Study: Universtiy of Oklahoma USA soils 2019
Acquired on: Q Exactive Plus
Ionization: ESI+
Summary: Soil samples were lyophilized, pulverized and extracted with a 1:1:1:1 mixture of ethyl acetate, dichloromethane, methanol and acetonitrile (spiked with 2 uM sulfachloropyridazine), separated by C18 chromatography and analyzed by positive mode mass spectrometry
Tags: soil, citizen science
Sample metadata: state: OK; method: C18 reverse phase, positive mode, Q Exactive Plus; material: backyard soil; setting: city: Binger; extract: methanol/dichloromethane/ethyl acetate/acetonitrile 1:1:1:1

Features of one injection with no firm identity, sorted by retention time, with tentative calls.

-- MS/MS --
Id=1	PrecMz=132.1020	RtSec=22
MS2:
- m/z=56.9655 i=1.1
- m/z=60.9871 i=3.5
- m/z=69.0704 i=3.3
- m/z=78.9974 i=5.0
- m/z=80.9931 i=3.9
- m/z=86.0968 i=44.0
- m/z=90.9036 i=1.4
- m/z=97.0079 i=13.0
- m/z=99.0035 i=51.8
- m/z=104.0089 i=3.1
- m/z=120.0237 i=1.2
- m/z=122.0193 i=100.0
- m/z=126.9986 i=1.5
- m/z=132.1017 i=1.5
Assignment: Ion formula C6H14NO2+; adduct and structure open. Some main peaks are unassigned, so the spectrum may be mixed.

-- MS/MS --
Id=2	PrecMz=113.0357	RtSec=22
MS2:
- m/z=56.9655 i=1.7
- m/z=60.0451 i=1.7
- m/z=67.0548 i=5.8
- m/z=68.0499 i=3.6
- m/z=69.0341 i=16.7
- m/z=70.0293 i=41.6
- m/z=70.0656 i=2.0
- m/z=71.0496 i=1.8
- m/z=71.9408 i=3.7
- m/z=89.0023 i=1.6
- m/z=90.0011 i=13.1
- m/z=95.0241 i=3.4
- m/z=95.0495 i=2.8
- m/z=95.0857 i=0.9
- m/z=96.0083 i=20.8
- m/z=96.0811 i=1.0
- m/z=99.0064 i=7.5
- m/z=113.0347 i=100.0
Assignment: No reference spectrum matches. No formula scored well. Mass differences fit NH3 to 96.0083, HNCO to 70.0293. Fragments with one fitting formula: 96.0083 C4H2NO2+, 95.0241 C4H3N2O+, 70.0293 C3H4NO+, 69.0341 C4H5O+.

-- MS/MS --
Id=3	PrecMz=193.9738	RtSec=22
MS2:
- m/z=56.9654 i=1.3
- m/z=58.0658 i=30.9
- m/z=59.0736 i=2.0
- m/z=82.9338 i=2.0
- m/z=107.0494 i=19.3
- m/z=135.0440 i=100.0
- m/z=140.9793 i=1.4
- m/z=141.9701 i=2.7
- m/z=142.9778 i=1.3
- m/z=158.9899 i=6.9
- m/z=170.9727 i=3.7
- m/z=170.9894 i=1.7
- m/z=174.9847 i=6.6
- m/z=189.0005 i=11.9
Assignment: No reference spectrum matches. No formula scored well.

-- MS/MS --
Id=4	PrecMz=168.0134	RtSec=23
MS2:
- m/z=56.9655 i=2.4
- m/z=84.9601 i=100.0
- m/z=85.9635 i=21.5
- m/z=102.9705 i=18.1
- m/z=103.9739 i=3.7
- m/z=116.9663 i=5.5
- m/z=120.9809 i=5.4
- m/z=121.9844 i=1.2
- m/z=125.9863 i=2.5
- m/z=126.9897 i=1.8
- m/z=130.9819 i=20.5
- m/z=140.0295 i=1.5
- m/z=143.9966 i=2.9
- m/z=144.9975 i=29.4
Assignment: Reads as inorganic or metal-containing ion.

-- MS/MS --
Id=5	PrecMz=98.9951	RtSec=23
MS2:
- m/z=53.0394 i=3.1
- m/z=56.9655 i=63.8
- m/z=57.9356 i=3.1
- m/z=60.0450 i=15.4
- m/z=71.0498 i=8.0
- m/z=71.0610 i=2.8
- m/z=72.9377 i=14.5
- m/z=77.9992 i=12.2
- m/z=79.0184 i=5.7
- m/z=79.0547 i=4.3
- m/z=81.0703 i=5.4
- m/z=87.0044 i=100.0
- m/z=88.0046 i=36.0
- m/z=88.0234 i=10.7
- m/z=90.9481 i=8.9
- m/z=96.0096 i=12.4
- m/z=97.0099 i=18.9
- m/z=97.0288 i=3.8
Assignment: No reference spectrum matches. No formula scored well.

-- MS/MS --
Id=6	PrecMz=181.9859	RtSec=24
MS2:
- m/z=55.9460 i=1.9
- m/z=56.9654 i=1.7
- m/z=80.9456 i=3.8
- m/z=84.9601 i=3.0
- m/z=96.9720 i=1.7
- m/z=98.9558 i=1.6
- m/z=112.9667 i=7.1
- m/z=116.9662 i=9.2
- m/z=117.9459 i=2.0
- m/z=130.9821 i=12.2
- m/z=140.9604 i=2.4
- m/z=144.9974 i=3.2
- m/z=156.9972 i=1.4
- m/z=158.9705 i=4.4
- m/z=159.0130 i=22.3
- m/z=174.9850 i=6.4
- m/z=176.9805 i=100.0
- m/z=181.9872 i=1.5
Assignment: Reads as inorganic or metal-containing ion.

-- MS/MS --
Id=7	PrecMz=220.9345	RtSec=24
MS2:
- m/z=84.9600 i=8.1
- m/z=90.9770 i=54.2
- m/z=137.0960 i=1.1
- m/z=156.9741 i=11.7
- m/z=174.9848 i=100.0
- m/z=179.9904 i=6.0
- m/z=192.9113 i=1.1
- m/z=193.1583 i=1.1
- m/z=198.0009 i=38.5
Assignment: Reads as inorganic or metal-containing ion.

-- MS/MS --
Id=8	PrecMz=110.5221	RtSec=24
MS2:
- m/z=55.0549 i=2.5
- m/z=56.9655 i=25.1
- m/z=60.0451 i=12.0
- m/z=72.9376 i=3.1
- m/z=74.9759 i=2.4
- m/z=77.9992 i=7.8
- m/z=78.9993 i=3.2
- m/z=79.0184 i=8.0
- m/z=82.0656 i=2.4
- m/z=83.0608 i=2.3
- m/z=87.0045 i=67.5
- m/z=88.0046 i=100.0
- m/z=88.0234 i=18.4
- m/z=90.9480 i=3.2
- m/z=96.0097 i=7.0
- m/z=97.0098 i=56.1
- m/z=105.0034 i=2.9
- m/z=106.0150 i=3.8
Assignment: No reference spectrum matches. No formula scored well.

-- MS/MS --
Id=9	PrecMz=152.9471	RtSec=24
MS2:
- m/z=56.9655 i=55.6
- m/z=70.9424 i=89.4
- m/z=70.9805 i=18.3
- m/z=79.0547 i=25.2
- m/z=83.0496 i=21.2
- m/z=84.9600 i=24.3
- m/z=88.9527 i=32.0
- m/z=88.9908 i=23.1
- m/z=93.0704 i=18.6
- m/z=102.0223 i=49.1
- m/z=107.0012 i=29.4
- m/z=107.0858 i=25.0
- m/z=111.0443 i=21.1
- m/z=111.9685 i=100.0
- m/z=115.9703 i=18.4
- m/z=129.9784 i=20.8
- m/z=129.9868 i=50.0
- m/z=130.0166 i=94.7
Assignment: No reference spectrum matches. No formula scored well.

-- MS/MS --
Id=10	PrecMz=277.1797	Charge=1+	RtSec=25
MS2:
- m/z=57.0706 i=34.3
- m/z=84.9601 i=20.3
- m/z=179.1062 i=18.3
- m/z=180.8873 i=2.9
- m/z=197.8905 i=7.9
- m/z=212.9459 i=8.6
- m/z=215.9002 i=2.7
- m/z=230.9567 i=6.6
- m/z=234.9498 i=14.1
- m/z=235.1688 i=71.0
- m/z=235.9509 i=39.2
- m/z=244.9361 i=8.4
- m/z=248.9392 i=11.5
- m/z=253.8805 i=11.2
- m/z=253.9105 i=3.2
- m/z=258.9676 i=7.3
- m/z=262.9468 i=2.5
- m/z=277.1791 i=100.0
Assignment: Ion formula probably C17H25O3+. A better scan would help confirm this.

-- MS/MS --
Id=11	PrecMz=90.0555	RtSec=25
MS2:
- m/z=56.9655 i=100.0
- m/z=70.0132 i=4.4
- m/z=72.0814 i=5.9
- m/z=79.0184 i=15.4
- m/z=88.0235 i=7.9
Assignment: Ion formula probably C3H8NO2+. Some main peaks are unassigned, so the spectrum may be mixed.

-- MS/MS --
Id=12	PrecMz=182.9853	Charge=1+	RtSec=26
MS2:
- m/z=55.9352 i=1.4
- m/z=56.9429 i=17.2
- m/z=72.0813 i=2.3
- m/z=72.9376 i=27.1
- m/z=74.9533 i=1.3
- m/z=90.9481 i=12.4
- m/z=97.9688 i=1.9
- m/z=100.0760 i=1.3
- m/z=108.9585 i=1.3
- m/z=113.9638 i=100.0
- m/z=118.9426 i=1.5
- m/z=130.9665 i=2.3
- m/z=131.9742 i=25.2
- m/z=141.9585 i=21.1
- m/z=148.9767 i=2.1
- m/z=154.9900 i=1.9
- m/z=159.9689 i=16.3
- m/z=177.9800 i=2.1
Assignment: Reads as inorganic or metal-containing ion.

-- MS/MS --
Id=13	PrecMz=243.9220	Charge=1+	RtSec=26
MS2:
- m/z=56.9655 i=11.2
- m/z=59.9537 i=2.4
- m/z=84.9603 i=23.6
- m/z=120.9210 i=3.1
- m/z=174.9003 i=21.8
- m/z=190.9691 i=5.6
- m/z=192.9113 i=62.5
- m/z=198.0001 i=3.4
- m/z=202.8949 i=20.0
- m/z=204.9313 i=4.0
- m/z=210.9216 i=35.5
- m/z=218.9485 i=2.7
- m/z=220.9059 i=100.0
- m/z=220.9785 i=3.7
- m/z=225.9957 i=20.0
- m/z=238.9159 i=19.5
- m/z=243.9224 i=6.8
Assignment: Reads as inorganic or metal-containing ion.

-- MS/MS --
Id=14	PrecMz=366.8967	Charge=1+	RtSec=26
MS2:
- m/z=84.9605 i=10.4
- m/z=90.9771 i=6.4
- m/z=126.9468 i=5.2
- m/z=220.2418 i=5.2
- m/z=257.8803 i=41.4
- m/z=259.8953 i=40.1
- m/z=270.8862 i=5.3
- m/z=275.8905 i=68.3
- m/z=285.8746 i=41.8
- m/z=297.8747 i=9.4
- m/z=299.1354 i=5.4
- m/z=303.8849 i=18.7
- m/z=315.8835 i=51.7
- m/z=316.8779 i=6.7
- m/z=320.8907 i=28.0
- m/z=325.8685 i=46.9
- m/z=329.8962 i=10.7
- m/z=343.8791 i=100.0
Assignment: Reads as inorganic or metal-containing ion.

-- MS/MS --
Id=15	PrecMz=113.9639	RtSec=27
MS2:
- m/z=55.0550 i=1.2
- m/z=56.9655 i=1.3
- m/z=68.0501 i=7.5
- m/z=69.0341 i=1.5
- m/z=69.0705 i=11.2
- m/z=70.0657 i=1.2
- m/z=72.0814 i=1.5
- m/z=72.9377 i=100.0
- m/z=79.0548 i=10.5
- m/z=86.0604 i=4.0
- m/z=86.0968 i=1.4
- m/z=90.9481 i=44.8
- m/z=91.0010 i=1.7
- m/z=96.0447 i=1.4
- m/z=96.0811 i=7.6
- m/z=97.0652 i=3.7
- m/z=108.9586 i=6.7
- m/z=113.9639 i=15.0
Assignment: Probably not a sample metabolite as such: iron adduct ion, FeC2H4NO+.
